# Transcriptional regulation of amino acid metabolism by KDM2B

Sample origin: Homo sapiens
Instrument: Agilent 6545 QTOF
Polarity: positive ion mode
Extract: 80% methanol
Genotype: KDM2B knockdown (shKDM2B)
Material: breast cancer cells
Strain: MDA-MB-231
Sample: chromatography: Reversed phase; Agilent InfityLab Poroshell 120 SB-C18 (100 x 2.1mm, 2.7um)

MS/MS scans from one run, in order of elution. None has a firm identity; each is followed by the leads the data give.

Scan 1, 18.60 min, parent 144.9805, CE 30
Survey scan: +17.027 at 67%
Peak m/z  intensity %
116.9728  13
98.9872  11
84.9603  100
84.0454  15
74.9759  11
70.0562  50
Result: Reads as inorganic or metal-containing ion. Estimated probability 0.80.

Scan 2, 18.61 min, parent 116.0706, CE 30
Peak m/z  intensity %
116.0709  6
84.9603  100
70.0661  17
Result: C5H10NO2+; most likely C5H9NO2 as [M+H]+. No structure assigned. Much of the strong signal is not assigned to this ion.

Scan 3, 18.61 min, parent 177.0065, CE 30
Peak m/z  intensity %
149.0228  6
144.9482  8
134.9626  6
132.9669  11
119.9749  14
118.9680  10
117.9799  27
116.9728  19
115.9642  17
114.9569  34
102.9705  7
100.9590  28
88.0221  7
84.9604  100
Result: Reads as inorganic or metal-containing ion. Estimated probability 0.80.

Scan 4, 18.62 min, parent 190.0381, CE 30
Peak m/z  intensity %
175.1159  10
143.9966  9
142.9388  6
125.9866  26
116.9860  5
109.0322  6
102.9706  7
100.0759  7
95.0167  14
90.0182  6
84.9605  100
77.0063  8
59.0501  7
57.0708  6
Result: Unknown.

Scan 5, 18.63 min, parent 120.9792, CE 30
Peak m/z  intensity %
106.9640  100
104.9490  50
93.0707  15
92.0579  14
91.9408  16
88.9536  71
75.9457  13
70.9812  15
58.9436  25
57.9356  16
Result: Reads as inorganic or metal-containing ion. Estimated probability 0.80.

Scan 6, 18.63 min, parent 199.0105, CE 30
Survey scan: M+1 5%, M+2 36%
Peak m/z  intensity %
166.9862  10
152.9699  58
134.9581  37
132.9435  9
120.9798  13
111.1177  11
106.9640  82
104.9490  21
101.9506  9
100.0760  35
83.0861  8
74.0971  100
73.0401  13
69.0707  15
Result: Probably not a sample metabolite as such: nickel adduct ion, NiC4H13O5+. Estimated probability 0.66.

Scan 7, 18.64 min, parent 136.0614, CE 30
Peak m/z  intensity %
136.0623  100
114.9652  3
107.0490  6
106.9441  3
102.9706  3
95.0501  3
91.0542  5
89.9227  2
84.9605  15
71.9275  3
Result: Ion formula probably C5H6N5+. A better scan would help confirm this.

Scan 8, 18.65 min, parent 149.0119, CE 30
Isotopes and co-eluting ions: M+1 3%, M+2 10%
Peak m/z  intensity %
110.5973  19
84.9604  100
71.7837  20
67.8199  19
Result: Reads as inorganic or metal-containing ion. A better scan would help confirm this. Estimated probability 0.78.

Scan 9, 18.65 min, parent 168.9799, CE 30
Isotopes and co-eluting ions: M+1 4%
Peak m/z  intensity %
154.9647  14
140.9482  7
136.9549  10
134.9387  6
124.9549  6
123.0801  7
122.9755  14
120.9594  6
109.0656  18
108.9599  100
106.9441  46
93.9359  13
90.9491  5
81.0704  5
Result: Reads as inorganic or metal-containing ion. Estimated probability 0.80.

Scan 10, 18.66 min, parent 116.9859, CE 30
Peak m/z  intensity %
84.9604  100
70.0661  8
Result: Reads as inorganic or metal-containing ion. A better scan would help confirm this. Estimated probability 0.78.

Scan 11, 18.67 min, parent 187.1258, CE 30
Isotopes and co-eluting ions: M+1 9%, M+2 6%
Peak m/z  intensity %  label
187.1272  99  C9H19N2S+ (precursor)
142.0692  5  C7H12NS+ loss of C2H7N
140.9402  8
122.9302  11
119.9751  6
117.9593  5
116.9523  8
109.1013  5  C8H13+ loss of CH6N2S
105.0490  5  C3H9N2S+ loss of C6H10
88.0221  100  C3H6NS+ loss of C6H13N
83.0861  16  C6H11+ loss of C3H8N2S
Result: [M+H]+ of C9H18N2S; best candidate, uncertain: 3-cyclohexyl-1,1-dimethylthiourea, CN(C)C(=S)NC1CCCCC1. Estimated probability 0.62.
Possible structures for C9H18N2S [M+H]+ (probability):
3-cyclohexyl-1,1-dimethylthiourea, CN(C)C(=S)NC1CCCCC1 (62%)
other (38%)

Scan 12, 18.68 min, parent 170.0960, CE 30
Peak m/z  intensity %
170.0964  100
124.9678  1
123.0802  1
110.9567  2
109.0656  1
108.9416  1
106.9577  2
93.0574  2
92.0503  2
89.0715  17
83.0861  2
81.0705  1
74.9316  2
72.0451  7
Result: Composition C12H12N+; not identified further.

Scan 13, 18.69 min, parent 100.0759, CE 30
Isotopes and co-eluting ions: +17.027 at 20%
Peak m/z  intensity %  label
100.0759  100  C5H10NO+ (precursor)
89.0078  1
84.1126  1
83.0861  10
82.0656  1  C5H8N+ loss of H2O
72.0451  1  C3H6NO+ loss of C2H4
71.0498  1  C4H7O+ loss of CH3N
69.0341  3  C4H5O+ loss of CH5N
59.0502  6  C3H7O+ loss of C2H3N
58.0298  4  C2H4NO+ loss of C3H6
56.0502  1  C3H6N+ loss of C2H4O
55.0551  6  C4H7+ loss of CH3NO
Result: Ion formula probably C5H10NO+. Estimated probability 0.85.

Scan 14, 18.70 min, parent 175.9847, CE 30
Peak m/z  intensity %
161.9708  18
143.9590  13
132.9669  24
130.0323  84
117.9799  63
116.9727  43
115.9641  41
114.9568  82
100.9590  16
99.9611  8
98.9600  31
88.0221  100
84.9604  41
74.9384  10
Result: Reads as inorganic or metal-containing ion. Estimated probability 0.80.

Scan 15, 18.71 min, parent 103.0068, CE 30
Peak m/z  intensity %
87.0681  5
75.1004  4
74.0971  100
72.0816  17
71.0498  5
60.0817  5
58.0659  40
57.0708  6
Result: Not annotated. The spectrum may be mixed.

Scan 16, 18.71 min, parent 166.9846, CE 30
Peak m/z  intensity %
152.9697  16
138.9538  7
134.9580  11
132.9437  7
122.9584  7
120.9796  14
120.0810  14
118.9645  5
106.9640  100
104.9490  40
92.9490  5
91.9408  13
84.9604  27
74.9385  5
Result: Reads as inorganic or metal-containing ion. Estimated probability 0.80.

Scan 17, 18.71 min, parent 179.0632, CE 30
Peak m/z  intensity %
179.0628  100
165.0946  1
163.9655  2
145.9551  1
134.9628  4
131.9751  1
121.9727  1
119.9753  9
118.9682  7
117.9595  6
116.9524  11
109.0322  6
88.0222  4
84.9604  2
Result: No confident match or formula.

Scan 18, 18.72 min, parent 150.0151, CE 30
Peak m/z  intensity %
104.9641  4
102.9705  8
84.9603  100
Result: Reads as inorganic or metal-containing ion. Estimated probability 0.80.

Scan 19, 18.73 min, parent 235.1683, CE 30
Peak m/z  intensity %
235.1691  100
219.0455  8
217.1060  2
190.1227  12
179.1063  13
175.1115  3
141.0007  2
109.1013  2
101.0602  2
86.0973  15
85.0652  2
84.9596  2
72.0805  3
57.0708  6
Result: Neutral losses: C4H8 to 179.1063. Fragments with one fitting formula: 109.1013 C8H13+, 101.0602 C5H9O2+, 85.0652 C5H9O+.

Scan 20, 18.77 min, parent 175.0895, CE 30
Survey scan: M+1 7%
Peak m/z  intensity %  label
175.0895  13  C7H15N2OS+ (precursor)
161.9692  9
160.9606  7
143.9593  7
142.9502  10
132.9670  12
130.0324  90  C5H8NOS+ loss of C2H7N
117.9799  30
116.9727  19
115.9641  21
114.9569  43
98.9600  47
88.0221  100  C3H6NS+ loss of C4H9NO
74.9383  5
Result: [M+H]+ of C7H14N2OS; best candidate, uncertain: N,N-dimethylmorpholine-4-carbothioamide, CN(C)C(=S)N1CCOCC1. A better scan would help confirm this. Estimated probability 0.60.
Possible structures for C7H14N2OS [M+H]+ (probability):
N,N-dimethylmorpholine-4-carbothioamide, CN(C)C(=S)N1CCOCC1 (60%)
other (40%)

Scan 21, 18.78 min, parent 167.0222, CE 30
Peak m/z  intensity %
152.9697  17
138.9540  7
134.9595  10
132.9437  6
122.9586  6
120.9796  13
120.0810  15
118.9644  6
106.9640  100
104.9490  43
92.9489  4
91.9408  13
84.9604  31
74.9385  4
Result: Reads as inorganic or metal-containing ion. Estimated probability 0.80.

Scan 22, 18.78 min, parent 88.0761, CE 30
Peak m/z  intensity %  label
88.0762  100  C4H10NO+ (precursor)
72.9987  4
70.0662  24  C4H8N+ loss of H2O
69.0706  2
60.0817  1  C3H10N+ loss of CO
56.0585  1
55.0552  18
Result: C4H10NO+; most likely C4H9NO as [M+H]+. No structure assigned. Estimated probability 0.86.
Possible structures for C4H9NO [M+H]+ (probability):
Isobutyramide, CC(C)C(N)=O (23%)
1-hydroxy-2,2-dimethylaziridine, CC1(C)CN1O (10%)
butanal oxime, CCCC=NO (9%)
1-imino-2-methylpropan-2-ol, CC(C)(O)C=N (8%)
2-(1-Aziridinyl)ethanol, OCCN1CC1 (4%)
other (46%)

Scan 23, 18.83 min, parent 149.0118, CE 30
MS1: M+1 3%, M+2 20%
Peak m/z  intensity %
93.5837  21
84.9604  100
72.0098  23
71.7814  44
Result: Reads as inorganic or metal-containing ion. A better scan would help confirm this. Estimated probability 0.78.

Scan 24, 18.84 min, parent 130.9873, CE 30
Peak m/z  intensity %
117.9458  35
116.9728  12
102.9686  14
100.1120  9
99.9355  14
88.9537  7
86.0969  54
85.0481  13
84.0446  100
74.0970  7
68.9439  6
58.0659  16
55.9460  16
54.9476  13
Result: Not annotated.

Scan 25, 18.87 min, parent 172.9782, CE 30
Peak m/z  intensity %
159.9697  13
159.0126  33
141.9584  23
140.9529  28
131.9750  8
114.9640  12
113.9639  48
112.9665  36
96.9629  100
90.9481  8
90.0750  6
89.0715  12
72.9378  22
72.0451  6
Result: Reads as inorganic or metal-containing ion. Estimated probability 0.80.

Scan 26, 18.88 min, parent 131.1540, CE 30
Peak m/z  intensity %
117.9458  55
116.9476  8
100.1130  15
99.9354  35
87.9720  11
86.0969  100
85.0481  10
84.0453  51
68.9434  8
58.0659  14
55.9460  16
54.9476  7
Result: C7H19N2+; most likely C7H18N2 as [M+H]+. No structure assigned. Much of the strong signal is not assigned to this ion. The spectrum may be mixed.

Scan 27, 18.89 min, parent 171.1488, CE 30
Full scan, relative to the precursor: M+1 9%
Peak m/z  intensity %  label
171.1491  100  C9H19N2O+ (precursor)
112.9666  8
110.9575  2
93.0577  2
92.0501  2  C6H6N+ loss of C3H13NO
89.0715  43  C3H9N2O+ loss of C6H10
83.0860  4  C6H11+ loss of C3H8N2O
74.9315  2
72.0451  18  C3H6NO+ loss of C6H13N
Result: [M+H]+ of C9H18N2O; best candidate, uncertain: 3-Cyclohexyl-1,1-dimethylurea, CN(C)C(=O)NC1CCCCC1. Estimated probability 0.64.
Possible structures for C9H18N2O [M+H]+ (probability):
3-Cyclohexyl-1,1-dimethylurea, CN(C)C(=O)NC1CCCCC1 (64%)
other (36%)

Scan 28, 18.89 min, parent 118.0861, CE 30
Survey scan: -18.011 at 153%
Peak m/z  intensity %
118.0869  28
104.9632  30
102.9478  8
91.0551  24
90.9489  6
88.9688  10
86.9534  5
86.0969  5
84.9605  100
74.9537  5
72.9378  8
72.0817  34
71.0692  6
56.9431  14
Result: Composition C5H12NO2+; not identified further. Much of the strong signal is not assigned to this ion.

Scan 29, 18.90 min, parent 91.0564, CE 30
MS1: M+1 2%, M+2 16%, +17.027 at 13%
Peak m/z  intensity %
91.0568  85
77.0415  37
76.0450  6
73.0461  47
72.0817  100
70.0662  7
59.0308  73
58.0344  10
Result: Neutral losses: H2O to 73.0461, CH4O to 59.0308.
